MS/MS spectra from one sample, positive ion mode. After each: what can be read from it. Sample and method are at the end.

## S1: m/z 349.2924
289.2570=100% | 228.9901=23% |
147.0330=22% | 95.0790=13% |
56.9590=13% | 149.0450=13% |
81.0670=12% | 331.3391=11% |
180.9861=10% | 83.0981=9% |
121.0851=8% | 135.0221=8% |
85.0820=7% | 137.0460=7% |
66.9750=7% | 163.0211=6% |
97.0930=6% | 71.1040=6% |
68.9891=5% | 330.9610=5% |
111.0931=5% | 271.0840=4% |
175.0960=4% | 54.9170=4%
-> No formula scored well. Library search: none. It comes off at 1006 s.

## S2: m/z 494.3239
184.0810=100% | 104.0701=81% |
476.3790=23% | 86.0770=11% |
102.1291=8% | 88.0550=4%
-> Ion formula probably C24H49NO7P+. It comes off at 1005 s.

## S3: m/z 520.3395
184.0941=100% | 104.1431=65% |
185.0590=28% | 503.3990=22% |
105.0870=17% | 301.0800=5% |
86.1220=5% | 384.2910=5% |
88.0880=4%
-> Ion formula C26H51NO7P+; adduct and structure open. A better scan would help confirm this. It comes off at 1004 s.

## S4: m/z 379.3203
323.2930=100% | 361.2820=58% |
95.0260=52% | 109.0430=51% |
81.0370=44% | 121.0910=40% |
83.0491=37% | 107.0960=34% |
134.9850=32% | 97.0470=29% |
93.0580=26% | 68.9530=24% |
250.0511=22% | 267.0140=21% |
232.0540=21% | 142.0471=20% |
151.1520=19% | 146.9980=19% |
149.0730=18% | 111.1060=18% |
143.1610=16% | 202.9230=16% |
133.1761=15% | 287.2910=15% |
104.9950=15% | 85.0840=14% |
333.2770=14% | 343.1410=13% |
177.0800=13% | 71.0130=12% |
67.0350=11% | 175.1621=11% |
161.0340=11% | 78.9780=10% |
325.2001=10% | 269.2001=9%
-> Losses from the precursor: C2H6O to 333.2770. No formula scored well. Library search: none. It comes off at 1006 s.

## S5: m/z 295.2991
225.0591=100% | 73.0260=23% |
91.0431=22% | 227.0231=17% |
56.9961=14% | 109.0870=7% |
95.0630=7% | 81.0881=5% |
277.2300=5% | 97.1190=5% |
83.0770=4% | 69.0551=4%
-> Ion formula probably C20H39O+. A better scan would help confirm this. Much of the strong signal is not assigned to this ion. It comes off at 1004 s.

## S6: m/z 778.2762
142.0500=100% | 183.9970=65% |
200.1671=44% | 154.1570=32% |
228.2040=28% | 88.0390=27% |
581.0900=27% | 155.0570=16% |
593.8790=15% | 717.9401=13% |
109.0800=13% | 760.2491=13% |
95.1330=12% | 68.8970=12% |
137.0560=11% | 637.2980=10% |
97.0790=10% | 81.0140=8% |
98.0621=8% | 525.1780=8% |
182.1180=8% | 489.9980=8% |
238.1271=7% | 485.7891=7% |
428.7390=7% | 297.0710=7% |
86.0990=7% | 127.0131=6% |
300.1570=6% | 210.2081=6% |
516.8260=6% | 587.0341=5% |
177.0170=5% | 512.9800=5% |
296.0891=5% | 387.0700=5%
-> No formula scored well. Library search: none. It comes off at 1004 s.

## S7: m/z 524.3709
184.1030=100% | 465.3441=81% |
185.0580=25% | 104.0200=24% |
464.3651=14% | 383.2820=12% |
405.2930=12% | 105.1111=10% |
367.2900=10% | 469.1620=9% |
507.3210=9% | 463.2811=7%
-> Ion formula C26H55NO7P+; adduct and structure open. A better scan would help confirm this. Much of the strong signal is not assigned to this ion. It comes off at 1005 s.

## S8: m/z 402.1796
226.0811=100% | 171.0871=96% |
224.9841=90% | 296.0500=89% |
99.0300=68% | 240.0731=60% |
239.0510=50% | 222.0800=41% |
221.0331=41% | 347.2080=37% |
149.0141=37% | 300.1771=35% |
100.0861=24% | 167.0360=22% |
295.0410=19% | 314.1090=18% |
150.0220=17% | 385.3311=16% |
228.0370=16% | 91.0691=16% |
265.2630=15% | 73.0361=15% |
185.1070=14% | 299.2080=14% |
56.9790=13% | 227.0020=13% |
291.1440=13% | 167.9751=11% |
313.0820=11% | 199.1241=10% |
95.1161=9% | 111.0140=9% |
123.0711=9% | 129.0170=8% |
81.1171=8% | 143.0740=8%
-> No formula scored well. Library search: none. It comes off at 1005 s.

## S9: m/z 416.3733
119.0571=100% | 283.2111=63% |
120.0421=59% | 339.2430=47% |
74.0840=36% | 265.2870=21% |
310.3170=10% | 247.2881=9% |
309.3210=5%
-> Ion formula probably C24H50NO4+. It comes off at 1005 s.

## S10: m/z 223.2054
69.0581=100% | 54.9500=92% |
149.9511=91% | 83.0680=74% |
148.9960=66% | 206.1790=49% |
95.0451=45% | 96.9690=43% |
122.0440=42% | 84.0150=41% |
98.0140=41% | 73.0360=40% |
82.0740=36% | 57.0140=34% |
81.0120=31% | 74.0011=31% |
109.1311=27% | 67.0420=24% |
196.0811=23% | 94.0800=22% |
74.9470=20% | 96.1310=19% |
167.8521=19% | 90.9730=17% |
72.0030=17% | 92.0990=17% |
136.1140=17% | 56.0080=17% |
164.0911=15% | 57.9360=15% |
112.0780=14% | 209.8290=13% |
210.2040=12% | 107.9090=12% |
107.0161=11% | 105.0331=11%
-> Ion formula C15H27O+; adduct and structure open. A better scan would help confirm this. Much of the strong signal is not assigned to this ion. It comes off at 1003 s.

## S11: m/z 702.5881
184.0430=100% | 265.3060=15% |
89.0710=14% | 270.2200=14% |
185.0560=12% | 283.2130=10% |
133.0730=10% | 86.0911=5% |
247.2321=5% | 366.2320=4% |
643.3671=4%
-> Ion formula probably C40H80NO8+. Another ion of the same compound would help confirm this. Much of the strong signal is not assigned to this ion. It comes off at 1004 s.

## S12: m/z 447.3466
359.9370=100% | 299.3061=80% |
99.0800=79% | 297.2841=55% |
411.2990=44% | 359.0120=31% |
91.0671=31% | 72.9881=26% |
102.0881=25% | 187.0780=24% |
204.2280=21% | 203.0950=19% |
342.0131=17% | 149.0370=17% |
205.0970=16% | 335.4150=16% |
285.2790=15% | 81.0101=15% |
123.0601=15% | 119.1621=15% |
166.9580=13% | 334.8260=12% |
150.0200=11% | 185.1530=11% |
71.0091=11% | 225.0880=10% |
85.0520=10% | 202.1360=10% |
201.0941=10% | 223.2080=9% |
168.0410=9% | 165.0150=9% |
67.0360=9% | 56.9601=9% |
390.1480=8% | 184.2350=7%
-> Ion formula probably C28H47O4+. Much of the strong signal is not assigned to this ion. It comes off at 1004 s.

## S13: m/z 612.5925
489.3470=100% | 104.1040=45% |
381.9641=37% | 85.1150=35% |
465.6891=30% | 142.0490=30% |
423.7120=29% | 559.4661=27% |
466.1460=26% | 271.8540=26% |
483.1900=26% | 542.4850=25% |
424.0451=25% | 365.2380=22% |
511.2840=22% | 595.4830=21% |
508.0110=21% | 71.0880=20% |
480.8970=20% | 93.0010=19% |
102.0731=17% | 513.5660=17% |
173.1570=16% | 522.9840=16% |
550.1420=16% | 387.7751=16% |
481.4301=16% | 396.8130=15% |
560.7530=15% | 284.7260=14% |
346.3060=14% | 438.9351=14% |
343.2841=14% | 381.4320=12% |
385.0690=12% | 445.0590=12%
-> Ion formula probably C38H78NO4+. Much of the strong signal is not assigned to this ion. It comes off at 1005 s.

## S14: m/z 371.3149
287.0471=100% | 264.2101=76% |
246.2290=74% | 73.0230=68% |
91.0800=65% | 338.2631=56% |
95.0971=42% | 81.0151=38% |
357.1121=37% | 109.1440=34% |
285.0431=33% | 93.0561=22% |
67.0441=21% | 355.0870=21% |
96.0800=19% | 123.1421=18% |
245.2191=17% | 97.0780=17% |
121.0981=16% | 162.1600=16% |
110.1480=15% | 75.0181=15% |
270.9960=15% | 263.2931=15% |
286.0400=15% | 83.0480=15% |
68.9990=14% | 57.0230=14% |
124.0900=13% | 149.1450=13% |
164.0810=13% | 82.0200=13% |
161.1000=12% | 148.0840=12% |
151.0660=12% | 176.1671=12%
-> No formula scored well. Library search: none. It comes off at 1005 s.

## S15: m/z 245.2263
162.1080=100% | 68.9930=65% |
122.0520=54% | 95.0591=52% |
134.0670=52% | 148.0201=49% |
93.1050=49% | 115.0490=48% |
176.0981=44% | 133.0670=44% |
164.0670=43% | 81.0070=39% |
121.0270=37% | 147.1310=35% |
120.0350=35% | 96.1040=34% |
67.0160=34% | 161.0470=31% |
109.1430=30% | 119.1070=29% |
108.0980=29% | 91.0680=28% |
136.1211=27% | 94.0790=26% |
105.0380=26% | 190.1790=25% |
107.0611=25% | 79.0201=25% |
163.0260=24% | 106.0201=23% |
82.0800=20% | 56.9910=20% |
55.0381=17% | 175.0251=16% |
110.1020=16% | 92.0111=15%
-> Ion formula probably C18H29+. Another ion of the same compound would help confirm this. Much of the strong signal is not assigned to this ion. It comes off at 1005 s.

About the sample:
Organism or sample type: Homo sapiens
Mass spectrometer: Orbitrap Eclipse
Preparation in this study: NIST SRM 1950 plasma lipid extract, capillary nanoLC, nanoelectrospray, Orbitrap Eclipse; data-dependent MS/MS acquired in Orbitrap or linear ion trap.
Method: MS/MS in quadrupole linear ion trap
Material: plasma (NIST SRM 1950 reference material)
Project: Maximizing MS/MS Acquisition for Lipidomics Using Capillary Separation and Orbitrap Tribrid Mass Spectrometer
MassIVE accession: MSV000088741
